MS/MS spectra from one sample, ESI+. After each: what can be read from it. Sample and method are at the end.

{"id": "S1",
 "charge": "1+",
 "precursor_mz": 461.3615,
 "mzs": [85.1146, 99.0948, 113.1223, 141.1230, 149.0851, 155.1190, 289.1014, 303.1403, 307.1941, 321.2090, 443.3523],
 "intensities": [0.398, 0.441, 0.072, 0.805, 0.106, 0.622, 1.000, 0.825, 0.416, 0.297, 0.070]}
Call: Ion formula C29H49O4+; adduct and structure open. A better scan would help confirm this. Much of the strong signal is not assigned to this ion. tR 21.6 min.

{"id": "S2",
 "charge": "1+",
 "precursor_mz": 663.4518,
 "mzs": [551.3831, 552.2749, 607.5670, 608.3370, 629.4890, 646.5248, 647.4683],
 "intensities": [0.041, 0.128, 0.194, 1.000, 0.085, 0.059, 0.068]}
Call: Ion formula C42H64O4P+; adduct and structure open. A better scan would help confirm this. Much of the strong signal is not assigned to this ion. tR 21.6 min.

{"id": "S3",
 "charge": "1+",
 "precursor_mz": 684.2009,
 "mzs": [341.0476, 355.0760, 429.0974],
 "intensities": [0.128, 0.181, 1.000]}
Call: Reads as siloxane background ion. A better scan would help confirm this. tR 21.7 min.

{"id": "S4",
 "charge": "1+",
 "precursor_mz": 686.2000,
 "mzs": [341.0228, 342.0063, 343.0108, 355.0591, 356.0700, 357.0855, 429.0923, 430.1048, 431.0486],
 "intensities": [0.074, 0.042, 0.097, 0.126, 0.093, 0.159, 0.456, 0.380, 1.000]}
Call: Reads as siloxane background ion. A better scan would help confirm this. tR 21.7 min.

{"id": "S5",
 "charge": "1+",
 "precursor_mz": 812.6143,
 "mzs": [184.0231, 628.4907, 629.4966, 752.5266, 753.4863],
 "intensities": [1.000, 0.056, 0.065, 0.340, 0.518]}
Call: Probably PC 38:3, C46H86NO8P, as [M+H]+. A better scan would help confirm this. tR 21.8 min.

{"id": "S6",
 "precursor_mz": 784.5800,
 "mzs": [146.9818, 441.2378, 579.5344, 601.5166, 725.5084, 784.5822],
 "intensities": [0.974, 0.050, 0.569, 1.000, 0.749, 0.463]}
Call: Losses from the precursor: C3H9N to 725.5084. Main product ions: 725.5084 C39H75NaO8P+, 441.2378 C21H39NaO6P+, 146.9818 C2H5NaO4P+. Tentative composition C42H84NNaO8P+. Class: Glycerophospholipids. tR 21.9 min.

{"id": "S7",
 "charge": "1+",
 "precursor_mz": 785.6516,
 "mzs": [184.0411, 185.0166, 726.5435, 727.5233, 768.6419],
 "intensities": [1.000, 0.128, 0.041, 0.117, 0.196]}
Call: Tentative composition C45H90N2O6P+. A better scan would help confirm this. tR 22.0 min.

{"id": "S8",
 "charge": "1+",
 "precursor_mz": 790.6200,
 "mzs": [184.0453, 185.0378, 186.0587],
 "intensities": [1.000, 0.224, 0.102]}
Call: Tentative composition C47H84NO8+. tR 22.0 min.

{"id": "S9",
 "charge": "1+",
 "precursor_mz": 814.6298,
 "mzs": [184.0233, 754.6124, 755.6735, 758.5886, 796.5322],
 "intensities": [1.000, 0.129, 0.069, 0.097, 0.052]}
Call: Losses from the precursor: C2H4O2 to 754.6124. Main product ions: 754.6124 C44H85NO6P+, 184.0233 C7H6NO5+. Likely formula C46H88NO8P ([M+H]+, ion C46H89NO8P+). Class: Glycerophospholipids. tR 22.0 min.

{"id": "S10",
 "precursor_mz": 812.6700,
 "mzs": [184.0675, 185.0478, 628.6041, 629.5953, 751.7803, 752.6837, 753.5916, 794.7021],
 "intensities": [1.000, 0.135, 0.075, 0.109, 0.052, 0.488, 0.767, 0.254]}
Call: Tentative composition C47H92N2O6P+. What was isolated is the M+1 isotope of that ion. tR 22.1 min.

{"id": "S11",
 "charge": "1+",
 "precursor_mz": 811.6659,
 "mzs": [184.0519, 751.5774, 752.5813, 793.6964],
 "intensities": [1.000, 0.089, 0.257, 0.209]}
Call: Probably SM 42:3;O2, C47H91N2O6P, as [M+H]+. A better scan would help confirm this. tR 22.1 min.

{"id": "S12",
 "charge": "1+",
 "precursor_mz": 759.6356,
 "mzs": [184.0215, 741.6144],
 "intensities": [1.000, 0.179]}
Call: Tentative composition C43H88N2O6P+. A better scan would help confirm this. Much of the strong signal is not assigned to this ion. tR 22.1 min.

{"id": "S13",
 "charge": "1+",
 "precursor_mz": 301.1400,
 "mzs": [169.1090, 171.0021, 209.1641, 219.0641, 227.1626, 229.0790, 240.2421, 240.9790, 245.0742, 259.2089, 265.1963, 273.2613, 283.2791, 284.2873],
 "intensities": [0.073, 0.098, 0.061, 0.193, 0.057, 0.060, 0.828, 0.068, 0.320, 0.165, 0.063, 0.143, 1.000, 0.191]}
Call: Ion formula C16H22NaO4+; adduct and structure open. This ion alone may not settle the call. tR 22.4 min.

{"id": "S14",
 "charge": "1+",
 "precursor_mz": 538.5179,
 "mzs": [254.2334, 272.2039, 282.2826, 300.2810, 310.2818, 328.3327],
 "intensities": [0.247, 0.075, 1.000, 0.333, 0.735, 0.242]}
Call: Tentative composition C34H68NO3+. Much of the strong signal is not assigned to this ion. tR 22.4 min.

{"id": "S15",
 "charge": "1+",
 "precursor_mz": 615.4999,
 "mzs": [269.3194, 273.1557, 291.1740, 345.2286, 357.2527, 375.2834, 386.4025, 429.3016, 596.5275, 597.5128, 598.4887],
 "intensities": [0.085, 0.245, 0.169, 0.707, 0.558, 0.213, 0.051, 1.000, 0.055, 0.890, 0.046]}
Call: Ion formula C36H71O5S+; adduct and structure open. A better scan would help confirm this. Much of the strong signal is not assigned to this ion. tR 22.4 min.

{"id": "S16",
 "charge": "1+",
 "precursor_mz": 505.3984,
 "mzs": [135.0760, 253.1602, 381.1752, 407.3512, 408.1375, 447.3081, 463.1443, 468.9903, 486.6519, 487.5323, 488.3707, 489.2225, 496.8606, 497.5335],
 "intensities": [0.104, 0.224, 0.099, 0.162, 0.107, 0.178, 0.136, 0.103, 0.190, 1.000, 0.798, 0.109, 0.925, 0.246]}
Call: Tentative composition C30H53N2O4+. A better scan would help confirm this. tR 22.5 min.

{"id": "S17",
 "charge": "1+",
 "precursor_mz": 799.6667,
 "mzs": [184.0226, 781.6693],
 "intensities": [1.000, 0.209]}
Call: Ion formula C46H92N2O6P+; adduct and structure open. A better scan would help confirm this. tR 22.5 min.

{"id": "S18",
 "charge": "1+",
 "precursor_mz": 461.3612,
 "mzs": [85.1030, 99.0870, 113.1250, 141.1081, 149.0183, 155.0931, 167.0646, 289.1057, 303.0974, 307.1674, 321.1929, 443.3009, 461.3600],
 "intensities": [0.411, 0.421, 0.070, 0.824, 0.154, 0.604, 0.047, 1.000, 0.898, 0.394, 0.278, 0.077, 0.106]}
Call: Tentative composition C29H49O4+. A better scan would help confirm this. Much of the strong signal is not assigned to this ion. tR 22.6 min.

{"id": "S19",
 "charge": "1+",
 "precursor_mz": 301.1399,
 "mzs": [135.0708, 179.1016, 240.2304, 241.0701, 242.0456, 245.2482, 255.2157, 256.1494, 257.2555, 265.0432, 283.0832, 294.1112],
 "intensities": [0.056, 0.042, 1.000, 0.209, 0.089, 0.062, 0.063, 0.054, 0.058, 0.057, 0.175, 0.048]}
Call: Ion formula C16H22NaO4+; adduct and structure open. This ion alone may not settle the call. tR 22.7 min.

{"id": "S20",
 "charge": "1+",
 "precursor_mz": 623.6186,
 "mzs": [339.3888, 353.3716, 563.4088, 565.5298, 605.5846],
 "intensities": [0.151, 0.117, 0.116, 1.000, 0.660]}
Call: Reads as inorganic or metal-containing ion. A better scan would help confirm this. tR 22.8 min.

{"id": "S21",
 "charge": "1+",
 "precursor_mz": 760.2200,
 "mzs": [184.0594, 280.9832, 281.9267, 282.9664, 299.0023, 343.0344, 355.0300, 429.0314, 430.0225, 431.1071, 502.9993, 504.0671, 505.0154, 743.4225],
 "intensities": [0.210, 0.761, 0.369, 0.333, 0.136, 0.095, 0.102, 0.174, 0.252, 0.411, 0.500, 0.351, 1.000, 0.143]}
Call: Reads as siloxane background ion. A better scan would help confirm this. tR 22.8 min.

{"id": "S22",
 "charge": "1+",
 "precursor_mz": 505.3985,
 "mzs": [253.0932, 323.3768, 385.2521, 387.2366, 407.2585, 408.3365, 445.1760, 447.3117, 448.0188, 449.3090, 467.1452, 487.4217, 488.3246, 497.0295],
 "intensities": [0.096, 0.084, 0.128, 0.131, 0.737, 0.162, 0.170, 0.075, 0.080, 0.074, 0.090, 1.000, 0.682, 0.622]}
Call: Tentative composition C30H53N2O4+. A better scan would help confirm this. Much of the strong signal is not assigned to this ion. tR 22.9 min.

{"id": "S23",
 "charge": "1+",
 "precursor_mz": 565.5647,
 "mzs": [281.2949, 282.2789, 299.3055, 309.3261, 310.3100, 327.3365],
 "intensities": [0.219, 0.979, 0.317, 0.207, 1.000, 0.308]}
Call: [M+H]+ of C36H72N2O2; probably N-[2-(hexadecanoylamino)ethyl]octadecanamide, CCCCCCCCCCCCCCCCCC(=O)NCCNC(=O)CCCCCCCCCCCCCCC or a near isomer. Class: Fatty Acyls. tR 22.9 min.
Candidates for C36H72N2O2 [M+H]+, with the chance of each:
- N-[2-(hexadecanoylamino)ethyl]octadecanamide, CCCCCCCCCCCCCCCCCC(=O)NCCNC(=O)CCCCCCCCCCCCCCC, p=0.73
- something else, p=0.27

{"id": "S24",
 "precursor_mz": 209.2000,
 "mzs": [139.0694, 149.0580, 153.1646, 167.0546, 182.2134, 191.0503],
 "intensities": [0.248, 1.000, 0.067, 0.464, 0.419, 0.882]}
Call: Tentative composition C13H25N2+. A better scan would help confirm this. Much of the strong signal is not assigned to this ion. tR 23.0 min.

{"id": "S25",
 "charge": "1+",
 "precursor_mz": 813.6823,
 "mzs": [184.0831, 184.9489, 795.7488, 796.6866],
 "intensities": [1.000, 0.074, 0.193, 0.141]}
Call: [M+H]+ of SM 42:2;O2, C47H93N2O6P. A better scan would help confirm this. tR 23.1 min.

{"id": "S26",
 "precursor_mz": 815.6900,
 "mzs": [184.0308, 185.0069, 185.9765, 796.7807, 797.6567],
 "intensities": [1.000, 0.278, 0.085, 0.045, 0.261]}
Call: Probably SM 42:2;O2, C47H93N2O6P, as [M+H]+. What was isolated is the M+2 isotope of that ion. tR 23.1 min.

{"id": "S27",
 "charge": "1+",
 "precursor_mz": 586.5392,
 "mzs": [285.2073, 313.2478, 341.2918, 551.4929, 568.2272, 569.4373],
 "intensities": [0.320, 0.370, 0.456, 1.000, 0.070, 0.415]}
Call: Tentative composition C35H72NO5+. A better scan would help confirm this. tR 23.2 min.

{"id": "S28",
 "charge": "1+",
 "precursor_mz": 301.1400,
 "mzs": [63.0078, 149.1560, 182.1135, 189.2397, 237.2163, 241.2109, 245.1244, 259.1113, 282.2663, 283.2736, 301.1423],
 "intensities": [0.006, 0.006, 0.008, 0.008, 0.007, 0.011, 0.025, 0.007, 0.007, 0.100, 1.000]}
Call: Ion formula C16H22NaO4+; adduct and structure open. This ion alone may not settle the call. tR 23.2 min.

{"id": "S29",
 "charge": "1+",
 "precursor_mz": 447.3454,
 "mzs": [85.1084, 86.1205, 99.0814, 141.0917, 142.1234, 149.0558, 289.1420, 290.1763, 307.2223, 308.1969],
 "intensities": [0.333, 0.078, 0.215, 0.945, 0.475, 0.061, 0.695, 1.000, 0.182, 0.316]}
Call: Tentative composition C28H47O4+. Much of the strong signal is not assigned to this ion. tR 23.2 min.

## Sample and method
Organism or sample type: Homo sapiens
MS platform: LTQ Velos ETD
Clinical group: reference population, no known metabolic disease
Method: LC-MS/MS lipidomics, positive mode
Material: cerebrospinal fluid
Title: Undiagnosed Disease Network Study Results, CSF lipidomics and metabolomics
